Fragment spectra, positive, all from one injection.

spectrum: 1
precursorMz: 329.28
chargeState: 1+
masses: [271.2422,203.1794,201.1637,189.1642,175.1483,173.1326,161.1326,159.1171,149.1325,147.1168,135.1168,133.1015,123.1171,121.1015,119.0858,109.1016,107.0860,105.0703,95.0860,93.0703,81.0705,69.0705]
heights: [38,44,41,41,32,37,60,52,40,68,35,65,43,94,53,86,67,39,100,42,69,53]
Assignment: Fragments with one fitting formula: 149.1325 C11H17+, 135.1168 C10H15+, 123.1171 C9H15+, 119.0858 C9H11+, 109.1016 C8H13+, 107.0860 C8H11+, 105.0703 C8H9+, 95.0860 C7H11+, 93.0703 C7H9+, 81.0705 C6H9+, 69.0705 C5H9+. RT = 437 s

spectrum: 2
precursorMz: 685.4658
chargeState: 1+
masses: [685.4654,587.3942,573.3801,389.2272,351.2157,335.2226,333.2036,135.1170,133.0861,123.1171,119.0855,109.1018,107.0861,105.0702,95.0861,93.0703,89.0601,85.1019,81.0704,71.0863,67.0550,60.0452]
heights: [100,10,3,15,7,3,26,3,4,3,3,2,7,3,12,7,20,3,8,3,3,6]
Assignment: Fragments with one fitting formula: 135.1170 C10H15+, 123.1171 C9H15+, 119.0855 C9H11+, 109.1018 C8H13+, 107.0861 C8H11+, 105.0702 C8H9+, 95.0861 C7H11+, 93.0703 C7H9+, 89.0601 C4H9O2+, 81.0704 C6H9+. Often a marker: 89.0601 (polyethylene glycol unit); isomers are possible. RT = 440 s

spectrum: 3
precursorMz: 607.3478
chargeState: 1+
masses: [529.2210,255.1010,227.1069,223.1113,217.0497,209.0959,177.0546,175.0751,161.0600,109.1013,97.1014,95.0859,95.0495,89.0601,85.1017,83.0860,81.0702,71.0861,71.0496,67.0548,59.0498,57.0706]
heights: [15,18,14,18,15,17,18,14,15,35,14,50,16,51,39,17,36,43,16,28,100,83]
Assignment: Fragments with one fitting formula: 109.1013 C8H13+, 97.1014 C7H13+, 95.0859 C7H11+, 95.0495 C6H7O+, 89.0601 C4H9O2+, 85.1017 C6H13+, 83.0860 C6H11+, 81.0702 C6H9+, 71.0861 C5H11+, 71.0496 C4H7O+, 67.0548 C5H7+. Often a marker: 89.0601 (polyethylene glycol unit); isomers are possible. RT = 442 s

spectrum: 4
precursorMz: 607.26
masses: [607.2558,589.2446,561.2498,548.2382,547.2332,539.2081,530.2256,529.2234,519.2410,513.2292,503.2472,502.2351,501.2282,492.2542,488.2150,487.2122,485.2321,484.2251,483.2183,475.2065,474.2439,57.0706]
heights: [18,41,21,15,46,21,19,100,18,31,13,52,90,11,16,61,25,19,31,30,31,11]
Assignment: Unassigned. RT = 445 s

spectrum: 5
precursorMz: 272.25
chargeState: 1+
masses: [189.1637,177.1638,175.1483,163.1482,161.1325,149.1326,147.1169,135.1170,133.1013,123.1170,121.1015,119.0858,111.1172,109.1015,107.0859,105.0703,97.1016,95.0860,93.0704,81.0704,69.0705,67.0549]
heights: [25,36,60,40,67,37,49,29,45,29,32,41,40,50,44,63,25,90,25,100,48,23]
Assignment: No confident match or formula. RT = 454 s

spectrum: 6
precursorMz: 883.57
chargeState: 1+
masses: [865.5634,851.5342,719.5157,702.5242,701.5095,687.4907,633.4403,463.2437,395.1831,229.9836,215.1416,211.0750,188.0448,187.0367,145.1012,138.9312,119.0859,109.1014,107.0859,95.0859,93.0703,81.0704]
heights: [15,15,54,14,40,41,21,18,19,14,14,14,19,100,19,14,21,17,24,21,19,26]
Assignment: Fragments with one fitting formula: 145.1012 C11H13+, 119.0859 C9H11+, 109.1014 C8H13+, 107.0859 C8H11+, 95.0859 C7H11+, 93.0703 C7H9+, 81.0704 C6H9+. RT = 460 s

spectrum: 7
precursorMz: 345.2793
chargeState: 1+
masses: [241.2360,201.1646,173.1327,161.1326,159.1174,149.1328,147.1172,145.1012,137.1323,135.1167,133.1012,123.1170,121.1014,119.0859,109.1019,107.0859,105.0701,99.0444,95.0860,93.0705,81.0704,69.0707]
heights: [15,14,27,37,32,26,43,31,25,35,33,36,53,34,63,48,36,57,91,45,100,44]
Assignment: Fragments with one fitting formula: 173.1327 C13H17+, 161.1326 C12H17+, 159.1174 C12H15+, 149.1328 C11H17+, 147.1172 C11H15+, 145.1012 C11H13+, 137.1323 C10H17+, 135.1167 C10H15+, 123.1170 C9H15+, 119.0859 C9H11+, 109.1019 C8H13+, 107.0859 C8H11+, 105.0701 C8H9+, 99.0444 C5H7O2+, 95.0860 C7H11+, 93.0705 C7H9+, 81.0704 C6H9+. RT = 460 s

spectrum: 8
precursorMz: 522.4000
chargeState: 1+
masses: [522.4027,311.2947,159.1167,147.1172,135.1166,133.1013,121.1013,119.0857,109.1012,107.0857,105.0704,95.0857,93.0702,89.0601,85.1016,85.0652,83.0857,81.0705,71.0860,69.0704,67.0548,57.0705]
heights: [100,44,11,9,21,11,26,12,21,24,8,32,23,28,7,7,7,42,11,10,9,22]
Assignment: Fragments with one fitting formula: 159.1167 C12H15+, 147.1172 C11H15+, 135.1166 C10H15+, 119.0857 C9H11+, 109.1012 C8H13+, 107.0857 C8H11+, 105.0704 C8H9+, 95.0857 C7H11+, 93.0702 C7H9+, 89.0601 C4H9O2+, 85.1016 C6H13+, 85.0652 C5H9O+, 83.0857 C6H11+, 81.0705 C6H9+, 71.0860 C5H11+, 69.0704 C5H9+, 67.0548 C5H7+, 57.0705 C4H9+. Often a marker: 89.0601 (polyethylene glycol unit); isomers are possible. RT = 466 s

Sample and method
Species: Euphorbiaceae
Acquired on: Q-Exactive Plus
Preparation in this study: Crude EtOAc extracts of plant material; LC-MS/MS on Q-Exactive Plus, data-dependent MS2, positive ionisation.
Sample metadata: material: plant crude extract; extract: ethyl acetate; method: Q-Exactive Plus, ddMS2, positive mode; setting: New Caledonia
Project: New Caledonian Euphorbiaceae part2
